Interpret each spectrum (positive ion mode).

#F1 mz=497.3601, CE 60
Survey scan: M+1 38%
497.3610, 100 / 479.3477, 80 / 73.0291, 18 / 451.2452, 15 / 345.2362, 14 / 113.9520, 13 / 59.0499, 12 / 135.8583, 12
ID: Ion formula probably C30H50NaO4+. This scan alone may not settle the call. Retention 9.8 min.

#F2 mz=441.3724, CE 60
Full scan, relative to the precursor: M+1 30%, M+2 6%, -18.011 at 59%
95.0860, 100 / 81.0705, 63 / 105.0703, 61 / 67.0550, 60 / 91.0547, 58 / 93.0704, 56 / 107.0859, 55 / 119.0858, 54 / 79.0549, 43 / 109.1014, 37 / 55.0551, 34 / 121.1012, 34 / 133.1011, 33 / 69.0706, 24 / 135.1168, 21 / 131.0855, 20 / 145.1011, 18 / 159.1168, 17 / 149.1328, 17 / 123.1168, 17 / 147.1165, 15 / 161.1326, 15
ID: Likely formula C30H48O2 ([M+H]+, ion C30H49O2+). Class: Prenol lipids. Estimated probability 0.81. Retention 9.8 min.
Ranked candidates for C30H48O2 [M+H]+: Soyaspongenol C, CC1(C)C=CC2(C)CCC3(C)C(=CCC4C5(C)CCC(O)C(C)(CO)C5CCC43C)C2C1, p=8%; betulone, C=C(C)C1CCC2(CO)CCC3(C)C(CCC4C5(C)CCC(=O)C(C)(C)C5CCC43C)C12, p=8%; allobetulone, CC1(C)CCC23CCC4(C)C(CCC5C6(C)CCC(=O)C(C)(C)C6CCC54C)C2C1OC3, p=6%; other, p=78%
Annotated peaks: 55.0551 C4H7+; 67.0550 C5H7+; 69.0706 C5H9+; 79.0549 C6H7+; 81.0705 C6H9+; 91.0547 C7H7+; 93.0704 C7H9+; 95.0860 C7H11+; 105.0703 C8H9+; 107.0859 C8H11+; 109.1014 C8H13+; 119.0858 C9H11+; 121.1012 C9H13+; 123.1168 C9H15+; 131.0855 C10H11+; 133.1011 C10H13+; 135.1168 C10H15+; 145.1011 C11H13+; 147.1165 C11H15+; 149.1328 C11H17+; 159.1168 C12H15+; 161.1326 C12H17+

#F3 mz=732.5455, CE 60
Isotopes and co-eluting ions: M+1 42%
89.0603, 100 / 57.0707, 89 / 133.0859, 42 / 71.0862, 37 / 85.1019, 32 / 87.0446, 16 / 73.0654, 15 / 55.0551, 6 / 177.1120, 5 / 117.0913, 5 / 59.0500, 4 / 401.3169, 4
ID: [M+NH4]+ of C36H74O13; a weak lead is CCCCCCCCCCCCOCCOCCOCCOCCOCCOCCOCCOCCOCCOCCOCCOCCO or something close to it. Estimated probability 0.56. Retention 9.8 min.
Ranked candidates for C36H74O13 [M+NH4]+: CCCCCCCCCCCCOCCOCCOCCOCCOCCOCCOCCOCCOCCOCCOCCOCCO, p=56%; other, p=44%
Annotated peaks: 55.0551 C4H7+; 57.0707 C4H9+; 59.0500 C3H7O+; 71.0862 C5H11+; 73.0654 C4H9O+; 85.1019 C6H13+; 87.0446 C4H7O2+; 89.0603 C4H9O2+; 117.0913 C6H13O2+; 133.0859 C6H13O3+; 177.1120 C8H17O4+

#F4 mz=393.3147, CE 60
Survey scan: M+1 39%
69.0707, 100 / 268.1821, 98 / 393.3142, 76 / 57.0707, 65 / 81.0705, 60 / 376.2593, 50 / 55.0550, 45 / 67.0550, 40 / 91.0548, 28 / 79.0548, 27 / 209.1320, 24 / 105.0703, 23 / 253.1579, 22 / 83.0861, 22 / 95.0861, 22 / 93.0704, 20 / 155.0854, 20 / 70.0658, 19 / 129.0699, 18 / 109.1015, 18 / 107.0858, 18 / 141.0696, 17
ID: Small ions: 129.0699 C10H9+, 109.1015 C8H13+, 107.0858 C8H11+, 105.0703 C8H9+, 95.0861 C7H11+, 93.0704 C7H9+, 91.0548 C7H7+, 83.0861 C6H11+, 81.0705 C6H9+, 79.0548 C6H7+, 70.0658 C4H8N+. Often a marker: 91.0548 (benzyl or tropylium), 70.0658 (proline immonium); isomers are possible. Retention 9.8 min.

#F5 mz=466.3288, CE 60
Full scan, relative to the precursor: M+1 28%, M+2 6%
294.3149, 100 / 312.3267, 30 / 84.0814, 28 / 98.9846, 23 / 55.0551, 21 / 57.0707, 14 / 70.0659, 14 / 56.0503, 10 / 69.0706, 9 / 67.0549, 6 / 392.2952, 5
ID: Composition C23H49NO6P+; not identified further. Estimated probability 1.00. Retention 9.9 min.
Annotated peaks: 55.0551 C4H7+; 56.0503 C3H6N+; 57.0707 C4H9+; 67.0549 C5H7+; 69.0706 C5H9+; 70.0659 C4H8N+; 84.0814 C5H10N+; 98.9846 H4O4P+; 312.3267 C20H42NO+; 392.2952 C20H43NO4P+ (C3H6O2 lost)

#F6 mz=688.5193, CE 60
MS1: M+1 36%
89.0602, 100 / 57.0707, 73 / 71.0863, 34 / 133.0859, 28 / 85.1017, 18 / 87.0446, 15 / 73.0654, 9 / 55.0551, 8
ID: [M+NH4]+ of C34H70O12; a weak lead is CCCCCCCCCCCCOCCOCCOCCOCCOCCOCCOCCOCCOCCOCCOCCO or something close to it. Estimated probability 0.57. Retention 9.9 min.
Ranked candidates for C34H70O12 [M+NH4]+: CCCCCCCCCCCCOCCOCCOCCOCCOCCOCCOCCOCCOCCOCCOCCO, p=57%; other, p=43%
Annotated peaks: 55.0551 C4H7+; 57.0707 C4H9+; 71.0863 C5H11+; 73.0654 C4H9O+; 85.1017 C6H13+; 87.0446 C4H7O2+; 89.0602 C4H9O2+; 133.0859 C6H13O3+

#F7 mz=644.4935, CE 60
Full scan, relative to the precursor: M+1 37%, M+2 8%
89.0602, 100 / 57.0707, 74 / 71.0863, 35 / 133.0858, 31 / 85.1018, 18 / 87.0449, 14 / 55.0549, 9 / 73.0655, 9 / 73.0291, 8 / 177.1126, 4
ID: [M+NH4]+ of C32H66O11; a weak lead is CCCCCCCCCCCCOCCOCCOCCOCCOCCOCCOCCOCCOCCOCCO or something close to it. Class: Organooxygen compounds. Estimated probability 0.53. Retention 10.0 min.
Ranked candidates for C32H66O11 [M+NH4]+: CCCCCCCCCCCCOCCOCCOCCOCCOCCOCCOCCOCCOCCOCCO, p=53%; other, p=47%
Annotated peaks: 55.0549 C4H7+; 57.0707 C4H9+; 71.0863 C5H11+; 73.0291 C3H5O2+; 73.0655 C4H9O+; 85.1018 C6H13+; 87.0449 C4H7O2+; 89.0602 C4H9O2+; 133.0858 C6H13O3+; 177.1126 C8H17O4+

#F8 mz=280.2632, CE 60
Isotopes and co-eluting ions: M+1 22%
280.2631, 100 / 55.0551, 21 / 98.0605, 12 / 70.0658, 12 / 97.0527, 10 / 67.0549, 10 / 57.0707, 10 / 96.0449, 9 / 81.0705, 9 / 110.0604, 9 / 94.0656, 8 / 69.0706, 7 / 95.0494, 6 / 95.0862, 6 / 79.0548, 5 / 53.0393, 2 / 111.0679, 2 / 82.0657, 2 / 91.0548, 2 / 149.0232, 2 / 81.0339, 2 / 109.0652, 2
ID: Likely formula C18H33NO ([M+H]+, ion C18H34NO+). Estimated probability 0.84. Retention 10.0 min.
Annotated peaks: 53.0393 C4H5+; 55.0551 C4H7+; 57.0707 C4H9+; 67.0549 C5H7+; 69.0706 C5H9+; 70.0658 C4H8N+; 79.0548 C6H7+; 81.0339 C5H5O+; 81.0705 C6H9+; 82.0657 C5H8N+; 91.0548 C7H7+; 94.0656 C6H8N+; 95.0494 C6H7O+; 95.0862 C7H11+; 96.0449 C5H6NO+; 98.0605 C5H8NO+; 109.0652 C7H9O+; 110.0604 C6H8NO+; 280.2631 C18H34NO+ precursor

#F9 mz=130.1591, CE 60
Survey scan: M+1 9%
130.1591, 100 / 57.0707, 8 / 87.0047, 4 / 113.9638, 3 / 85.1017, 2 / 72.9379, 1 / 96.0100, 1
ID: Ion formula probably C8H20N+. Estimated probability 0.57. Retention 10.0 min.
Annotated peaks: 57.0707 C4H9+ (C4H11N lost); 85.1017 C6H13+ (C2H7N lost); 130.1591 C8H20N+ precursor

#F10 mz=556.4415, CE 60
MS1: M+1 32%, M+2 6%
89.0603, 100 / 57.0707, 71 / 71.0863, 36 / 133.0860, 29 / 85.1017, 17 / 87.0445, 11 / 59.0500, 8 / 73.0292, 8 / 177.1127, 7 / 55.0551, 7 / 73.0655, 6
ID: [M+NH4]+ of C28H58O9; probably Octaethylene glycol monododecyl ether, CCCCCCCCCCCCOCCOCCOCCOCCOCCOCCOCCOCCO or a near isomer. Class: Organooxygen compounds. Estimated probability 0.74. Retention 10.0 min.
Ranked candidates for C28H58O9 [M+NH4]+: Octaethylene glycol monododecyl ether, CCCCCCCCCCCCOCCOCCOCCOCCOCCOCCOCCOCCO, p=74%; other, p=26%
Annotated peaks: 55.0551 C4H7+; 57.0707 C4H9+; 59.0500 C3H7O+; 71.0863 C5H11+; 73.0292 C3H5O2+; 73.0655 C4H9O+; 85.1017 C6H13+; 87.0445 C4H7O2+; 89.0603 C4H9O2+; 133.0860 C6H13O3+; 177.1127 C8H17O4+

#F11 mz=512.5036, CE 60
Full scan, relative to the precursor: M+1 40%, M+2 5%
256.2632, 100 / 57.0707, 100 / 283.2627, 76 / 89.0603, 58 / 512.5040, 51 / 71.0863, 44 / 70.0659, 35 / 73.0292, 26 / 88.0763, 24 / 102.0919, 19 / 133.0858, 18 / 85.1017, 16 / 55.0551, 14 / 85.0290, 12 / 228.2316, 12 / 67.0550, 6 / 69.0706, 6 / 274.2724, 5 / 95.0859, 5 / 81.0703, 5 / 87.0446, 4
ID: Composition C32H66NO3+; not identified further. Estimated probability 0.99. Retention 10.0 min.
Annotated peaks: 55.0551 C4H7+; 57.0707 C4H9+; 67.0550 C5H7+; 69.0706 C5H9+; 71.0863 C5H11+; 73.0292 C3H5O2+; 81.0703 C6H9+; 85.0290 C4H5O2+; 85.1017 C6H13+; 87.0446 C4H7O2+; 95.0859 C7H11+; 512.5040 C32H66NO3+ precursor

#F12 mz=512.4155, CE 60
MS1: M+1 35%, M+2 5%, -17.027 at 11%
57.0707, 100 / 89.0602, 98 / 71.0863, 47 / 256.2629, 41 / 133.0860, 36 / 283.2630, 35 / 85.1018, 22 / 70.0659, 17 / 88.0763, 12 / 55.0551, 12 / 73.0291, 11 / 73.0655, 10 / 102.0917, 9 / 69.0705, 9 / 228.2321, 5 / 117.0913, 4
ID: [M+NH4]+ of C26H54O8; a weak lead is Dodecylheptaglycol, CCCCCCCCCCCCOCCOCCOCCOCCOCCOCCOCCO or something close to it. Class: Organooxygen compounds. Estimated probability 0.50. Retention 10.1 min.
Ranked candidates for C26H54O8 [M+NH4]+: Dodecylheptaglycol, CCCCCCCCCCCCOCCOCCOCCOCCOCCOCCOCCO, p=50%; other, p=50%
Annotated peaks: 55.0551 C4H7+; 57.0707 C4H9+; 69.0705 C5H9+; 71.0863 C5H11+; 73.0291 C3H5O2+; 73.0655 C4H9O+; 85.1018 C6H13+; 89.0602 C4H9O2+; 117.0913 C6H13O2+; 133.0860 C6H13O3+

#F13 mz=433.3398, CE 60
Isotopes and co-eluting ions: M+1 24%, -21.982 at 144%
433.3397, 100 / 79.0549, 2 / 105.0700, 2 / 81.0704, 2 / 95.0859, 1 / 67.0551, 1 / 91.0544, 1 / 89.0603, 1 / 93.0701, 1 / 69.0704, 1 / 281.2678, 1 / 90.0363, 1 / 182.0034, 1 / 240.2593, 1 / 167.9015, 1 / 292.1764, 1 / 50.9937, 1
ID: Likely formula C24H46N2O3 ([M+Na]+, ion C24H46N2NaO3+). This ion alone may not settle the call. Estimated probability 0.72. Retention 10.1 min.
Annotated peaks: 67.0551 C5H7+; 69.0704 C5H9+; 79.0549 C6H7+; 81.0704 C6H9+; 91.0544 C7H7+; 93.0701 C7H9+; 95.0859 C7H11+; 105.0700 C8H9+; 433.3397 C24H46N2NaO3+ precursor

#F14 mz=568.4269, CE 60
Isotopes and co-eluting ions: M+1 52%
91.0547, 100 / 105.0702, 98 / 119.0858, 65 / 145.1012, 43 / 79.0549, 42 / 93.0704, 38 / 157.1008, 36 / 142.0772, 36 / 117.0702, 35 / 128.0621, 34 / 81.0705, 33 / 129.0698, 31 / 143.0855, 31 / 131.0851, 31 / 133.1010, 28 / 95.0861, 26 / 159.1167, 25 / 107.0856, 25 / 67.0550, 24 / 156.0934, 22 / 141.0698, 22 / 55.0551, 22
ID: Small ions: 119.0858 C9H11+, 117.0702 C9H9+, 107.0856 C8H11+, 105.0702 C8H9+, 95.0861 C7H11+, 93.0704 C7H9+, 91.0547 C7H7+, 81.0705 C6H9+, 79.0549 C6H7+, 67.0550 C5H7+. Often a marker: 91.0547 (benzyl or tropylium); isomers are possible. Retention 10.1 min.

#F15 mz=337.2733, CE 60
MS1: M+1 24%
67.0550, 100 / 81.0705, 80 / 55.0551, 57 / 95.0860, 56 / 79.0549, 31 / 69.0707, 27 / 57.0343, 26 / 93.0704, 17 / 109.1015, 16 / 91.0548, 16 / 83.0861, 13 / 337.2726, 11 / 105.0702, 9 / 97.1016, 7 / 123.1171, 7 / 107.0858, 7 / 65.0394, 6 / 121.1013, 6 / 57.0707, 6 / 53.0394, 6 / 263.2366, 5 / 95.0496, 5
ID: Likely the lipid MG 18:2 (C21H38O4, [M+H-H2O]+). Estimated probability 0.70. Retention 10.1 min.
Annotated peaks: 53.0394 C4H5+; 55.0551 C4H7+; 57.0343 C3H5O+; 57.0707 C4H9+; 65.0394 C5H5+; 67.0550 C5H7+; 69.0707 C5H9+; 79.0549 C6H7+; 81.0705 C6H9+; 83.0861 C6H11+; 91.0548 C7H7+; 93.0704 C7H9+; 95.0496 C6H7O+; 95.0860 C7H11+; 97.1016 C7H13+; 105.0702 C8H9+; 107.0858 C8H11+; 109.1015 C8H13+; 121.1013 C9H13+; 123.1171 C9H15+; 337.2726 C21H37O3+ precursor

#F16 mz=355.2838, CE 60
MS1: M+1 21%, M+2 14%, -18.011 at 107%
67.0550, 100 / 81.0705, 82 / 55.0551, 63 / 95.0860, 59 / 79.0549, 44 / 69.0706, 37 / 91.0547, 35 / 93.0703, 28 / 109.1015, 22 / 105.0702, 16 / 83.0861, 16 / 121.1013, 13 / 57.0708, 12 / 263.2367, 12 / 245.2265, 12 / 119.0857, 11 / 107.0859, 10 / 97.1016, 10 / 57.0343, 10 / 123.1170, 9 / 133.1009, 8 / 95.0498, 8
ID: Likely formula C21H38O4 ([M+H]+, ion C21H39O4+). Estimated probability 0.96. Retention 10.1 min.
Annotated peaks: 55.0551 C4H7+; 57.0343 C3H5O+; 57.0708 C4H9+; 67.0550 C5H7+; 69.0706 C5H9+; 79.0549 C6H7+; 81.0705 C6H9+; 83.0861 C6H11+; 91.0547 C7H7+; 93.0703 C7H9+; 95.0498 C6H7O+; 95.0860 C7H11+; 97.1016 C7H13+; 105.0702 C8H9+; 107.0859 C8H11+; 109.1015 C8H13+; 119.0857 C9H11+; 121.1013 C9H13+; 123.1170 C9H15+; 133.1009 C10H13+; 245.2265 C18H29+

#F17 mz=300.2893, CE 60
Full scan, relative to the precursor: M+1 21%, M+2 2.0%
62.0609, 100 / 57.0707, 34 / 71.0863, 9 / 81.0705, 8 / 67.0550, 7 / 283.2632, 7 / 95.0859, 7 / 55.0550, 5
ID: [M+H]+ of C18H37NO2; probably Palmitoylethanolamide, CCCCCCCCCCCCCCCC(=O)NCCO or a near isomer. Estimated probability 0.88. Retention 10.1 min.
Ranked candidates for C18H37NO2 [M+H]+: Palmitoylethanolamide, CCCCCCCCCCCCCCCC(=O)NCCO, p=88%; other, p=12%
Annotated peaks: 55.0550 C4H7+; 57.0707 C4H9+; 62.0609 C2H8NO+; 67.0550 C5H7+; 71.0863 C5H11+; 81.0705 C6H9+; 95.0859 C7H11+

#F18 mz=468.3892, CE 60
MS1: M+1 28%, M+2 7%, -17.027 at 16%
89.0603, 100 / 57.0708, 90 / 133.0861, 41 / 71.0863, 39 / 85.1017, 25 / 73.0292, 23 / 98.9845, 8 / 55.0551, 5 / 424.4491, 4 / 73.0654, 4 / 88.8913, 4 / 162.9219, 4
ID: [M+NH4]+ of C24H50O7; a weak lead is Hexaethylene glycol monododecyl ether, CCCCCCCCCCCCOCCOCCOCCOCCOCCOCCO or something close to it. Estimated probability 0.53. Retention 10.2 min.
Ranked candidates for C24H50O7 [M+NH4]+: Hexaethylene glycol monododecyl ether, CCCCCCCCCCCCOCCOCCOCCOCCOCCOCCO, p=53%; other, p=47%
Annotated peaks: 55.0551 C4H7+; 57.0708 C4H9+; 71.0863 C5H11+; 73.0292 C3H5O2+; 73.0654 C4H9O+; 85.1017 C6H13+

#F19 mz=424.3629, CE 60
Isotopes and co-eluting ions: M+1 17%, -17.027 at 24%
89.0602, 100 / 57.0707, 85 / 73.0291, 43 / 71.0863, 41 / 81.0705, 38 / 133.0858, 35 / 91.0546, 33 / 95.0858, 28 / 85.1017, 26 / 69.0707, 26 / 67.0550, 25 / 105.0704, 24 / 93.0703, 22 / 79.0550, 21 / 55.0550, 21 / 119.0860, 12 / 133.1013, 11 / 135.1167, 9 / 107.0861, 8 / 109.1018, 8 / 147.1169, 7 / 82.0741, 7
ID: [M+NH4]+ of C22H46O6; a weak lead is Laureth-5, CCCCCCCCCCCCOCCOCCOCCOCCOCCO or something close to it. Estimated probability 0.59. Retention 10.2 min.
Ranked candidates for C22H46O6 [M+NH4]+: Laureth-5, CCCCCCCCCCCCOCCOCCOCCOCCOCCO, p=47%; other, p=53%
Annotated peaks: 55.0550 C4H7+; 57.0707 C4H9+; 67.0550 C5H7+; 69.0707 C5H9+; 71.0863 C5H11+; 73.0291 C3H5O2+; 79.0550 C6H7+; 81.0705 C6H9+; 85.1017 C6H13+; 91.0546 C7H7+; 93.0703 C7H9+; 95.0858 C7H11+; 105.0704 C8H9+; 107.0861 C8H11+; 109.1018 C8H13+; 119.0860 C9H11+; 133.1013 C10H13+; 135.1167 C10H15+; 147.1169 C11H15+

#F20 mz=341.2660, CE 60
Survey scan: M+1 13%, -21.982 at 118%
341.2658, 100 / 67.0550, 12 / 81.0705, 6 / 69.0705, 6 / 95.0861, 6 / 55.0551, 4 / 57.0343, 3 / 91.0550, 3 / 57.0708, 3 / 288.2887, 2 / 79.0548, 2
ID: [M+Na]+ of C18H38O4; probably Triethylene Glycol Monododecyl Ether, CCCCCCCCCCCCOCCOCCOCCO or a near isomer. This ion alone may not settle the call. Estimated probability 0.72. Retention 10.2 min.
Annotated peaks: 55.0551 C4H7+; 57.0343 C3H5O+; 57.0708 C4H9+; 67.0550 C5H7+; 69.0705 C5H9+; 79.0548 C6H7+; 81.0705 C6H9+; 91.0550 C7H7+; 95.0861 C7H11+; 341.2658 C18H38NaO4+ precursor

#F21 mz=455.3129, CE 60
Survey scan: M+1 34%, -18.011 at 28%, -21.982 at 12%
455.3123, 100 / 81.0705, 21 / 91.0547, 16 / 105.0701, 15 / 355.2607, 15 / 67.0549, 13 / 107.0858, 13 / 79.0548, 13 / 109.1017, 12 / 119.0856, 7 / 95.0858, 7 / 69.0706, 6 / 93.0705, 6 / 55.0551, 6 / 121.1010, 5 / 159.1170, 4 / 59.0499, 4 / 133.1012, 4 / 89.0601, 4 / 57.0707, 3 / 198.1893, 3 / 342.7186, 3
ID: Small ions: 159.1170 C12H15+, 133.1012 C10H13+, 119.0856 C9H11+, 109.1017 C8H13+, 107.0858 C8H11+, 105.0701 C8H9+, 95.0858 C7H11+, 93.0705 C7H9+, 91.0547 C7H7+, 89.0601 C4H9O2+, 81.0705 C6H9+, 79.0548 C6H7+, 69.0706 C5H9+, 67.0549 C5H7+. Often a marker: 91.0547 (benzyl or tropylium), 89.0601 (polyethylene glycol unit); isomers are possible. Formula candidates: C22H48O7P+ (75% of fragment height); C27H44NaO4+ (75% of fragment height). Retention 10.2 min.

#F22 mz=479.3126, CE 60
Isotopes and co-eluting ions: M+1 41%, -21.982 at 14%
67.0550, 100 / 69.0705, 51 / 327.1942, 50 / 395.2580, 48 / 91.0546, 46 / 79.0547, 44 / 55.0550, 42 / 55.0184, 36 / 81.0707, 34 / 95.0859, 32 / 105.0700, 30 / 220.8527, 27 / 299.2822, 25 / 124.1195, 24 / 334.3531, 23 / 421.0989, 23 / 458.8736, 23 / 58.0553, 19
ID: Small ions: 105.0700 C8H9+, 95.0859 C7H11+, 91.0546 C7H7+, 81.0707 C6H9+, 79.0547 C6H7+, 69.0705 C5H9+, 55.0184 C3H3O+. Often a marker: 91.0546 (benzyl or tropylium); isomers are possible. Retention 10.3 min.

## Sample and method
Organism or sample type: Rattus norvegicus
Acquired on: Thermo Q Exactive Orbitrap
Health: CCl4-induced liver fibrosis
Dose: 100 mg/kg body weight
Time: 2 weeks
Material: feces
This injection: concentration: 100 mg/kg (body weight); treatment: 40% CCl4 + corn oil(Two times each week)
Data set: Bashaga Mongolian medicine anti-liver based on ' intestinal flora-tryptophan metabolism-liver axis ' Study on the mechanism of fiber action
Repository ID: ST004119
